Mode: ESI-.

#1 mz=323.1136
#1 119.050 (100.00) C8H7O-
#2 120.054 (4.70)
Assignment: C16H19O7-; most likely C16H20O7 as [M-H]-. No structure assigned. Confidence 0.84. Energy setting: 27.5.

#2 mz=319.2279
#1 57.035 (8.70) C3H5O-
#2 59.014 (5.50) C2H3O2-
#3 80.965 (1.80)
#4 95.970 (1.60)
#5 97.066 (1.50) C6H9O-
#6 101.864 (1.60)
#7 113.097 (34.30) C7H13O-
#8 139.113 (10.00) C9H15O- loss of C11H16O2
#9 177.166 (1.80) C13H21- loss of C7H10O3
#10 193.124 (3.00) C12H17O2- loss of C8H14O
#11 205.123 (4.20) C13H17O2- loss of C7H14O
#12 221.155 (5.50) C14H21O2- loss of C6H10O
#13 275.238 (5.40)
#14 319.228 (100.00) C20H31O3- precursor
Assignment: Tentatively the lipid FA 20:4;O (C20H32O3, [M-H]-). Confidence 0.51. Energy setting: 27.5.

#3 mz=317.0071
#1 59.014 (5.60) C2H3O2-
#2 80.965 (6.80)
#3 109.029 (13.90) C6H5O2-
#4 121.030 (7.10) C7H5O2- loss of C5H5ClO6
#5 123.045 (17.70) C7H7O2- loss of C5H3ClO6
#6 135.045 (31.91) C8H7O2- loss of C4H3ClO6
#7 139.040 (17.50) C7H7O3- loss of C5H3ClO5
#8 147.045 (18.40) C9H7O2- loss of C3H3ClO6
#9 148.053 (7.00)
#10 149.061 (46.19) C9H9O2- loss of C3HClO6
#11 151.040 (100.00) C8H7O3- loss of C4H3ClO5
#12 165.055 (7.30) C9H9O3- loss of C3HClO5
#13 193.050 (19.60) C10H9O4- loss of C2HClO4
#14 237.040 (55.91) C11H9O6- loss of CHClO2
Assignment: Ion formula probably C12H10ClO8-. Confidence 0.63. Energy setting: 27.5.

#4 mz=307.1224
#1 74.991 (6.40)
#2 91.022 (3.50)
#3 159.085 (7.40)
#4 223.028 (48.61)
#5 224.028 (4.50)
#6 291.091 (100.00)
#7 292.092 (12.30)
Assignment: Formula candidates: C13H23O6S- 0.81. The first would be C13H24O6S as [M-H]-. If C13H23O6S-: main product ions: 291.091 C12H19O6S-, 223.028 C7H11O6S-, 159.085 C8H15OS-, 74.991 C2H3OS-. Energy setting: 27.5.

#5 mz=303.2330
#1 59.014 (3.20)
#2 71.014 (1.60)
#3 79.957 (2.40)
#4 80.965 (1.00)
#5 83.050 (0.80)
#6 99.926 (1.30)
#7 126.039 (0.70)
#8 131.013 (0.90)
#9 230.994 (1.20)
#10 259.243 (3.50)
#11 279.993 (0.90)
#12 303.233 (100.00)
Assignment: The ion is C20H31O2-. Energy setting: 27.5.

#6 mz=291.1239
#1 55.019 (4.20) C3H3O-
#2 59.014 (7.20) C2H3O2-
#3 121.030 (3.20) C7H5O2- loss of C9H14O3
#4 123.082 (4.20) C8H11O- loss of C8H8O4
#5 135.082 (5.80) C9H11O- loss of C7H8O4
#6 151.077 (8.70) C9H11O2- loss of C7H8O3
#7 156.139 (26.71)
#8 159.082 (5.00) C11H11O- loss of C5H8O4
#9 171.118 (4.00) C13H15- loss of C3H4O5
#10 187.076 (4.30) C12H11O2- loss of C4H8O3
#11 187.113 (5.40) C13H15O- loss of C3H4O4
#12 215.107 (7.60)
#13 277.107 (3.90)
#14 291.124 (100.00) C16H19O5- precursor
Assignment: C16H19O5-; most likely C16H20O5 as [M-H]-. No structure assigned. Confidence 0.94. Energy setting: 27.5.

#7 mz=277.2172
#1 59.014 (2.20) C2H3O2-
#2 71.014 (0.60) C3H3O2-
#3 233.228 (0.50) C17H29- loss of CO2
#4 259.207 (0.50) C18H27O- loss of H2O
#5 277.217 (100.00) C18H29O2- precursor
Assignment: C18H29O2-; most likely C18H30O2 as [M-H]-. No structure assigned. Likely class: Fatty Acyls. Confidence 0.98. Energy setting: 27.5.

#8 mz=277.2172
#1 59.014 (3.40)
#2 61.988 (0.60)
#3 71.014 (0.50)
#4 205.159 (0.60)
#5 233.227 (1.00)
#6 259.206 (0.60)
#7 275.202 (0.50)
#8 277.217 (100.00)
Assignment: Formula candidates: C18H29O2- 0.90. If C18H29O2-: peaks explained: 71.014 C3H3O2-, 59.014 C2H3O2-. Losses from the precursor: H2O to 259.206. Energy setting: 27.5.

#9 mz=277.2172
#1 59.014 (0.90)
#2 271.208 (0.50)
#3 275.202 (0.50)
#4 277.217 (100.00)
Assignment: C18H29O2-; most likely C18H30O2 as [M-H]-. No structure assigned. Energy setting: 27.5.

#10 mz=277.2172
#1 59.014 (1.80) C2H3O2-
#2 71.014 (1.20) C3H3O2-
#3 275.201 (0.50)
#4 277.217 (100.00) C18H29O2- precursor
Assignment: C18H29O2-; most likely C18H30O2 as [M-H]-. No structure assigned. Likely class: Fatty Acyls. Confidence 0.99. Energy setting: 27.5.

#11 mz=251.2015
#1 59.014 (2.60) C2H3O2- loss of C14H24
#2 71.014 (0.50) C3H3O2- loss of C13H24
#3 91.019 (0.60)
#4 101.025 (0.50)
#5 109.029 (1.10) C6H5O2- loss of C10H22
#6 223.134 (0.60)
#7 233.191 (1.00) C16H25O- loss of H2O
#8 251.202 (100.00) C16H27O2- precursor
Assignment: Tentatively the lipid FA 16:2 (C16H28O2, [M-H]-). Confidence 0.66. Energy setting: 27.5.

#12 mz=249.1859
#1 59.014 (3.80) C2H3O2- loss of C14H22
#2 71.014 (0.50) C3H3O2- loss of C13H22
#3 83.050 (0.50) C5H7O- loss of C11H18O
#4 205.196 (1.60) C15H25- loss of CO2
#5 231.175 (1.30)
#6 247.171 (0.60)
#7 249.186 (100.00) C16H25O2- precursor
Assignment: Tentatively the lipid FA 16:3 (C16H26O2, [M-H]-). Confidence 0.51. Energy setting: 27.5.

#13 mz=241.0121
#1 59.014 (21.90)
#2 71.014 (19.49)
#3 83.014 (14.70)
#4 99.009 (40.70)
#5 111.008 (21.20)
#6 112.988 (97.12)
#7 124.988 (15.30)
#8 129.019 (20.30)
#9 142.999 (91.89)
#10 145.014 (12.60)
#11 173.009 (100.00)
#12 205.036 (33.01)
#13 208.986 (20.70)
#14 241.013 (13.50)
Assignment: Losses from the precursor: CH4O to 208.986, HCl to 205.036. Low-mass fragments fit 145.014 C5H5O5-, 142.999 C5H3O5-, 129.019 C5H5O4-, 99.009 C4H3O3-, 83.014 C4H3O2-, 71.014 C3H3O2-, 59.014 C2H3O2-. Energy setting: 27.5.

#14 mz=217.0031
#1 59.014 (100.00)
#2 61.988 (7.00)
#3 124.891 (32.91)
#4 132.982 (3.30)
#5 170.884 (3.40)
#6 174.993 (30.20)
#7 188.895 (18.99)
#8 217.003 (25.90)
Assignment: Losses from the precursor: C2H2O to 174.993. Low-mass fragments fit 59.014 C2H3O2-. Energy setting: 27.5.

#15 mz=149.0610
#1 59.014 (7.20) C2H3O2- loss of C7H6
#2 71.014 (21.30) C3H3O2- loss of C6H6
#3 73.029 (9.90) C3H5O2- loss of C6H4
#4 87.009 (9.50)
#5 89.025 (42.09)
#6 93.035 (37.79) C6H5O- loss of C3H4O
#7 94.993 (14.40)
#8 95.014 (7.70) C5H3O2- loss of C4H6
#9 105.071 (25.61) C8H9- loss of CO2
#10 119.050 (11.30) C8H7O- loss of CH2O
#11 121.030 (67.09) C7H5O2- loss of C2H4
#12 131.050 (9.60) C9H7O- loss of H2O
#13 134.038 (11.20) C8H6O2-•
#14 149.061 (100.00) C9H9O2- precursor
Assignment: Ion formula probably C9H9O2-. This spectrum alone may not be enough to confirm it. Confidence 0.84. Energy setting: 27.5.

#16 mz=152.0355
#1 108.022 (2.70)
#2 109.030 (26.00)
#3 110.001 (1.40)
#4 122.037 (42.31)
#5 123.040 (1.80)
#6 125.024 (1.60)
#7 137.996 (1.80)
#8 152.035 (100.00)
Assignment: The ion is C7H6NO3-. Energy setting: 27.5.

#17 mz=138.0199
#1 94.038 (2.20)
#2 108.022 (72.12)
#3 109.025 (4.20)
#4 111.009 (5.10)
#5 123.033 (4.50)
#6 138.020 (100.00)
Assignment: C6H4NO3-; most likely C6H5NO3 as [M-H]-. No structure assigned. Energy setting: 27.5.

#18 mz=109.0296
#1 81.035 (2.60) C5H5O- loss of CO
#2 91.019 (3.10)
#3 104.846 (0.50)
#4 109.030 (100.00) C6H5O2- precursor
Assignment: [M-H]- of C6H6O2, probably Catechol, Oc1ccccc1O. Likely class: Phenols. Confidence 0.80. Energy setting: 27.5.
Ranked candidates for C6H6O2 [M-H]-: Catechol, Oc1ccccc1O, p=0.80 | 2-Cyclohexene-1,4-dione, O=C1C=CC(=O)CC1, p=0.09 | something else, p=0.11

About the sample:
Species named by the depositors: Nephrolepis auriculata
Mass spectrometer: Q Exactive
Data set: Reference metabolome of Nephrolepis auriculata, several tissues, redundant spectra removed
